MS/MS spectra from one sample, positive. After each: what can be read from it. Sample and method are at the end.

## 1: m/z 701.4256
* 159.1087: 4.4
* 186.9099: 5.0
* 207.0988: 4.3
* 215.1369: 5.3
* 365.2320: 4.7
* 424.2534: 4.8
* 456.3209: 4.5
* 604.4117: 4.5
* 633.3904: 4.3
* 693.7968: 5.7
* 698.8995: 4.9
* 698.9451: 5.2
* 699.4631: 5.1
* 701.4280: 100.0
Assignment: Tentative composition C40H61O10+. This scan alone may not settle the call. tR 10.9 min.

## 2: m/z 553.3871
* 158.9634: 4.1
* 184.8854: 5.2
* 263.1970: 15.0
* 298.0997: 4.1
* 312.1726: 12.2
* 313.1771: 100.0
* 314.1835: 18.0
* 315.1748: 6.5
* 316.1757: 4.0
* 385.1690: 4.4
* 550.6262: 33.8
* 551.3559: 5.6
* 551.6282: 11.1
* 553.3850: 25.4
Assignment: Tentative composition C30H58NaO5S+. tR 11.0 min.
Chance of each structure for C30H58O5S [M+Na]+: Didodecyl 3,3'-sulphinylbispropionate, CCCCCCCCCCCCOC(=O)CC[S+]([O-])CCC(=O)OCCCCCCCCCCCC 48% | something else 52%
Peaks: 263.1970: C15H28NaO2+ | 313.1771: C15H30NaO3S+ | 553.3850: C30H58NaO5S+ (precursor)

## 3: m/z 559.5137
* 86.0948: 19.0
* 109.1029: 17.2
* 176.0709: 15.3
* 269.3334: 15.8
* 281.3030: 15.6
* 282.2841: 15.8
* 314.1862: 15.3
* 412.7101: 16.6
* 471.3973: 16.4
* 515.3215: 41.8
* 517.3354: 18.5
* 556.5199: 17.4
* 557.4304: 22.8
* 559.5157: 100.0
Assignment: Tentative composition C34H68N2NaO2+. This ion alone may not settle the call. Much of the strong signal is not assigned to this ion. tR 11.0 min.

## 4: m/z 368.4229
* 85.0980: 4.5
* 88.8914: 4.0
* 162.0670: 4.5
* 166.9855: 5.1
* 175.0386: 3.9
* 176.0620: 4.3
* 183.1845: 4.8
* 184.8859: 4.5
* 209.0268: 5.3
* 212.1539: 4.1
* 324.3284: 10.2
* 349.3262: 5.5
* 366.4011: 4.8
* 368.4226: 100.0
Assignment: Tentative composition C25H54N+. This scan alone may not settle the call. tR 11.7 min.

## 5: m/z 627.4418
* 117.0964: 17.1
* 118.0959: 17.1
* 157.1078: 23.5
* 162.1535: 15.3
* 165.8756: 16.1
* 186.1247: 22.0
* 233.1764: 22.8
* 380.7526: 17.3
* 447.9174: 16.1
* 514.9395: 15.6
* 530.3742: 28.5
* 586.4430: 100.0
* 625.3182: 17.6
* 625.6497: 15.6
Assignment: Fragments with one fitting formula: 118.0959 C4H12N3O+. tR 11.8 min.

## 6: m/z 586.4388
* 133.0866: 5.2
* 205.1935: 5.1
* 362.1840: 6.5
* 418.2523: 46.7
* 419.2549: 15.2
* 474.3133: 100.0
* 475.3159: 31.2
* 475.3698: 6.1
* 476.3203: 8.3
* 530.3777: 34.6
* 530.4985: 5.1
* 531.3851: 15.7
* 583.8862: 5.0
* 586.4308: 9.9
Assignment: Ion C36H61NO3P+, likely [M+H]+ of C36H60NO3P; structure open. Class: Benzene and substituted derivatives. tR 11.8 min.
Chance of each structure for C36H60NO3P [M+H]+: CCCCN(CCCC)P(=O)(Oc1ccc(C(C)(C)C)cc1C(C)(C)C)Oc1ccc(C(C)(C)C)cc1C(C)(C)C (in silico) 11% | CC(C)(C)c1cc(C(C)(C)C)c(OP(N)(=O)Oc2c(C(C)(C)C)cc(C(C)(C)C)cc2C(C)(C)C)c(C(C)(C)C)c1 (in silico) 3% | something else 86%
Peaks: 205.1935: C15H25+ | 362.1840: C20H29NO3P+ | 418.2523: C24H37NO3P+ | 474.3133: C28H45NO3P+ | 530.3777: C32H53NO3P+ (loss of C4H8) | 586.4308: C36H61NO3P+ (precursor)

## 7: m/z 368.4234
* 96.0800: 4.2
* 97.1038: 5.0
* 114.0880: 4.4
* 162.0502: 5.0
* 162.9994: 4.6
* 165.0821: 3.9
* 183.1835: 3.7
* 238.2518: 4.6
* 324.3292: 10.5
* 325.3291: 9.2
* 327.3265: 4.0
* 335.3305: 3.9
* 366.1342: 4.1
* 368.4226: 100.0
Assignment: Tentative composition C25H54N+. This scan alone may not settle the call. tR 12.8 min.

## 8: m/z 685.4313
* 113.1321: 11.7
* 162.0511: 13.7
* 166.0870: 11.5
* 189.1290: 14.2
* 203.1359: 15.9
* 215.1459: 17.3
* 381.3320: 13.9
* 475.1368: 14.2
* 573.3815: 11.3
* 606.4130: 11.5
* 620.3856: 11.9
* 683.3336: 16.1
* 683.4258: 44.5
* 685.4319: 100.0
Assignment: Composition C42H63NaO4P+; not identified further. This ion alone may not settle the call. tR 12.9 min.

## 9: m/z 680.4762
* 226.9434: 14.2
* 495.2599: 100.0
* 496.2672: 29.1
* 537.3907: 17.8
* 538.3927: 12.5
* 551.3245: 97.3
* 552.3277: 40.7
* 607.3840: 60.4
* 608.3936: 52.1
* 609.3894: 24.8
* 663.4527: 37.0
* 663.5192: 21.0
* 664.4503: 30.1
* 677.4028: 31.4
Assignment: Tentative composition C42H67NO4P+. Class: Organic phosphoric acids and derivatives. tR 13.0 min.
Peaks: 551.3245: C34H48O4P+ | 607.3840: C38H56O4P+ (loss of C4H11N) | 663.4527: C42H64O4P+ (loss of NH3) | 664.4503: C41H63NO4P+ (loss of CH4)

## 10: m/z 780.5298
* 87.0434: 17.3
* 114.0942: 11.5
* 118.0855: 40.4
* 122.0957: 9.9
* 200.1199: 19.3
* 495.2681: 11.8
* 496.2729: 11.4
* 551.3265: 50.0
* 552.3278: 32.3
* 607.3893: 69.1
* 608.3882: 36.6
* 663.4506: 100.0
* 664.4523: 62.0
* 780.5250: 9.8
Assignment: Fragments with one fitting formula: 118.0855 C5H12NO2+, 87.0434 C4H7O2+. tR 13.0 min.

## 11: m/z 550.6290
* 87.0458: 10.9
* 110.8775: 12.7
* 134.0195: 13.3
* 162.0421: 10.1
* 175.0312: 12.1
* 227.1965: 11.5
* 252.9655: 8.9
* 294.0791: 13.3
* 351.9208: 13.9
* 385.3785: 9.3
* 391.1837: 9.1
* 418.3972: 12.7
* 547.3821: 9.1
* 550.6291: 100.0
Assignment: Tentative composition C38H80N+. Much of the strong signal is not assigned to this ion. tR 13.1 min.

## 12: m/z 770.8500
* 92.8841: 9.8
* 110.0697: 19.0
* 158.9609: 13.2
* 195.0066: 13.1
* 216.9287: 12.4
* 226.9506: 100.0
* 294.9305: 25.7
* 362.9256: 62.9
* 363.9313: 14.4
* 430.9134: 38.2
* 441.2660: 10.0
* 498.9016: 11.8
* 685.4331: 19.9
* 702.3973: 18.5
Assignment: Unassigned. tR 13.2 min.

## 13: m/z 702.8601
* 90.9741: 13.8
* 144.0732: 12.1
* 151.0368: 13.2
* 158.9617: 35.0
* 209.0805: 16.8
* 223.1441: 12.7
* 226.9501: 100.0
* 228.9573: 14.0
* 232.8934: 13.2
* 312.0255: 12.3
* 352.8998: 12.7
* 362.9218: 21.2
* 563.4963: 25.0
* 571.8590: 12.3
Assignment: Reads as salt cluster ion (C7H14O21P2Na9+). This scan alone may not settle the call. tR 13.2 min.

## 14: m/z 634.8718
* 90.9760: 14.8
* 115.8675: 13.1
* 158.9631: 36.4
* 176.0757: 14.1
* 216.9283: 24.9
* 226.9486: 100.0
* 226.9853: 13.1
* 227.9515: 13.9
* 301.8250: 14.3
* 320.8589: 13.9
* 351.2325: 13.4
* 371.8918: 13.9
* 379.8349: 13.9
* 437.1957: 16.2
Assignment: Reads as inorganic or metal-containing ion. This scan alone may not settle the call. tR 13.2 min.

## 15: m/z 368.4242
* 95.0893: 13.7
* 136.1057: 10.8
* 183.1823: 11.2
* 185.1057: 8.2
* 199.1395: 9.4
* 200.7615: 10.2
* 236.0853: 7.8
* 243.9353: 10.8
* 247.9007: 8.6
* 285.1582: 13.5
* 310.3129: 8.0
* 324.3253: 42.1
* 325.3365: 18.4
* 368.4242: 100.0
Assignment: Tentative composition C25H54N+. This scan alone may not settle the call. Much of the strong signal is not assigned to this ion. tR 13.3 min.

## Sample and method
Study organism: Homo sapiens
MS platform: maXis
Study design: Clinical bacterial isolates from cystic fibrosis patients were grown on Todd Hewitt agar and profiled by LC-MS. Runs include isolates of several species plus blanks and mixed controls.
Preparation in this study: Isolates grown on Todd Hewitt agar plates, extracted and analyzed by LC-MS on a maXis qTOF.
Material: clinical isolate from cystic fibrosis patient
Medium: Todd Hewitt agar
Project: CF Strains Todd Hewitt Agar
